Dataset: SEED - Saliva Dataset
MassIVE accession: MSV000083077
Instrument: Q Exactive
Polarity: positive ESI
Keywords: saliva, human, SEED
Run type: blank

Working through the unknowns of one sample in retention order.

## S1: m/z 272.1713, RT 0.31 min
- 60.056 (0.15)
- 70.065 (0.81) "C4H8N+"
- 112.087 (0.18) "C5H10N3+"
- 116.070 (0.24) "C5H10NO2+"
- 157.108 (0.09) "C6H13N4O+"
- 175.119 (0.33) "C6H15N4O2+ loss of C5H7NO"
- 213.124 (0.24) "C10H17N2O3+ loss of CH5N3"
- 254.161 (0.09) "C11H20N5O2+ loss of H2O"
- 255.145 (0.14) "C11H19N4O3+ loss of NH3"
- 272.171 (1.00) "C11H22N5O3+ (precursor)"
What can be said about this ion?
[M+H]+ of C11H21N5O3; probably Prolylarginine, N=C(N)NCCCC(NC(=O)C1CCCN1)C(=O)O or a near isomer. Likely class: Carboxylic acids and derivatives.
Ranked candidates for C11H21N5O3 [M+H]+: 0.26 NC(N)=NCCCC(N)C(=O)N1CCCC1C(=O)O; 0.11 Prolylarginine, N=C(N)NCCCC(NC(=O)C1CCCN1)C(=O)O; 0.63 something else

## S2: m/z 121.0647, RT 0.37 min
- 56.965 (0.10)
- 84.960 (0.07)
- 91.054 (0.23) "C7H7+ loss of CH2O"
- 93.045 (0.04)
- 93.070 (0.39) "C7H9+ loss of CO"
- 95.049 (0.15) "C6H7O+ loss of C2H2"
- 97.008 (0.08)
- 103.054 (0.31) "C8H7+ loss of H2O"
- 105.045 (0.03)
- 121.065 (1.00) "C8H9O+ (precursor)"
What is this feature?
The ion is C8H9O+. This scan alone may not settle the call.

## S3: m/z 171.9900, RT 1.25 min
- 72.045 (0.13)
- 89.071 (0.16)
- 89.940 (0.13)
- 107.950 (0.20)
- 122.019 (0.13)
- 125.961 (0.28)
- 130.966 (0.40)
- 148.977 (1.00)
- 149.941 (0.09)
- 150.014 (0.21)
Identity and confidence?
Likely iron adduct ion: FeC2H9N2O2Na+.

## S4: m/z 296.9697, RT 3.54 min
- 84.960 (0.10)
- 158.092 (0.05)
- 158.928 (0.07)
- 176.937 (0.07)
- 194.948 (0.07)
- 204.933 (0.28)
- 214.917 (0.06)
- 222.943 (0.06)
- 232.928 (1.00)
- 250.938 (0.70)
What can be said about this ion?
Reads as inorganic or metal-containing ion.

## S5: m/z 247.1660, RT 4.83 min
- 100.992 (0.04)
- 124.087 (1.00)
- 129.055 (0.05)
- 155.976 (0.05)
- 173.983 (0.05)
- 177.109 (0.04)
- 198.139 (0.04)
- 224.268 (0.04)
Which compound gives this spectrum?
Possibly a dimer of the ion at 124.087. Small ions: 124.087 C6H10N3+. Ranked ion formulas (unconfirmed): C12H19N6+, score 0.08. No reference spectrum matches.

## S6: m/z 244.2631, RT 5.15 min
- 57.070 (0.06) "C4H9+"
- 62.060 (0.11) "C2H8NO+"
- 71.086 (0.06) "C5H11+"
- 162.008 (0.18)
- 244.263 (1.00) "C15H34NO+ (precursor)"
Which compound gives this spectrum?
Likely formula C15H33NO ([M+H]+, ion C15H34NO+).
Ranked candidates for C15H33NO [M+H]+: 0.48 2-(tridecan-2-ylamino)ethanol, CCCCCCCCCCCC(C)NCCO; 0.04 2-tridecoxyethanamine, CCCCCCCCCCCCCOCCN; 0.48 something else

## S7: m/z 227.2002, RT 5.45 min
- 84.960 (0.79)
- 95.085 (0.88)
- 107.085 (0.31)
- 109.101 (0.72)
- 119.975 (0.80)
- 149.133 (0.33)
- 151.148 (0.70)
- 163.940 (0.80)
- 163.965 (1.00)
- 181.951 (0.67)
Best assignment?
Likely formula C14H26O2 ([M+H]+, ion C14H27O2+). Much of the strong signal is not assigned to this ion.

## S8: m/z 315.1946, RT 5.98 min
- 105.033 (0.06) "C7H5O+"
- 147.080 (0.06) "C10H11O+"
- 149.060 (0.55) "C9H9O2+"
- 187.111 (1.00) "C13H15O+"
- 199.112 (0.08) "C14H15O+"
- 232.928 (0.07)
- 250.901 (0.12)
- 250.939 (0.07)
- 268.912 (0.11)
- 315.195 (0.51) "C20H27O3+ (precursor)"
Identity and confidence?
Tentatively CC(C)c1ccc2c(c1)C(=O)CC1C(C)(C(=O)O)CCCC21C (C20H26O3, [M+H]+). Likely class: Prenol lipids.
Ranked candidates for C20H26O3 [M+H]+: 0.65 CC(C)c1ccc2c(c1)C(=O)CC1C(C)(C(=O)O)CCCC21C; 0.05 CC(C)c1ccc2c(c1)CC(=O)C1C(C)(C(=O)O)CCCC21C; 0.04 CC(C)c1ccc2c(c1)C(=O)CC1(C)C(C(=O)O)CCCC21C; 0.03 CC(C)c1ccc2c(c1)C(=O)CC1C(C)(OC=O)CCCC21C; 0.23 something else

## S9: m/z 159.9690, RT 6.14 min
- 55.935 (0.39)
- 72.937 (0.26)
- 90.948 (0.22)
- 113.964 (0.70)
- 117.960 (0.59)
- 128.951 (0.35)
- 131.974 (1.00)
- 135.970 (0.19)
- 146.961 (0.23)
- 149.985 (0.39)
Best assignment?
Reads as inorganic or metal-containing ion.

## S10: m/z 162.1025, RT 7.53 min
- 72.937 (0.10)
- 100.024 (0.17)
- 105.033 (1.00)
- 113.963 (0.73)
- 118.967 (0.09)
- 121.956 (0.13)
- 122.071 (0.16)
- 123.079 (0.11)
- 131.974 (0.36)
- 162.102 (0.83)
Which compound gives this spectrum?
Ion formula probably C9H12N3+. This spectrum alone may not be enough to confirm it.

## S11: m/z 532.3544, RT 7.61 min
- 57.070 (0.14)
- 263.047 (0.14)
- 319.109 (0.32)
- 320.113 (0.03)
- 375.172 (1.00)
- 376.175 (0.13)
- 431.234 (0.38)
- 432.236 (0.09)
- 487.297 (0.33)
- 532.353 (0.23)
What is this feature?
Mass differences fit C2H7N to 487.297. Small ions: 57.070 C4H9+. Ranked ion formulas (unconfirmed): C31H51NO4P+, score 0.32. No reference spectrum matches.

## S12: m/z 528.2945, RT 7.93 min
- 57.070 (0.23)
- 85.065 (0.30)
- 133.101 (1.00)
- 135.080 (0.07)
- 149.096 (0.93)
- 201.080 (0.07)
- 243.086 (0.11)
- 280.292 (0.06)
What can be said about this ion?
Small ions: 149.096 C10H13O+, 133.101 C10H13+, 85.065 C5H9O+, 57.070 C4H9+. Formula: undetermined. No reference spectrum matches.

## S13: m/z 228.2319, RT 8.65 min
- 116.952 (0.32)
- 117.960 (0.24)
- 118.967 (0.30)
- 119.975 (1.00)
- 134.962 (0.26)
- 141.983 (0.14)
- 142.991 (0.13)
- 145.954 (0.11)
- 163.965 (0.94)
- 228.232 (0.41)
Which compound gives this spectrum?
Reads as inorganic or metal-containing ion.

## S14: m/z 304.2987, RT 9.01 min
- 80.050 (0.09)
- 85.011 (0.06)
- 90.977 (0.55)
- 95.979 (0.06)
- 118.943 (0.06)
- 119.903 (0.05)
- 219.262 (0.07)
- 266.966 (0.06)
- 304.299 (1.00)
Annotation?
The ion is C21H38N+. This scan alone may not settle the call.

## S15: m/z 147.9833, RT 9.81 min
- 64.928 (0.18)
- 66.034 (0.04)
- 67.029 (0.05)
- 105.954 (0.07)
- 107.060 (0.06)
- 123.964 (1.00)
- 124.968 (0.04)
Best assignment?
Reads as inorganic or metal-containing ion.
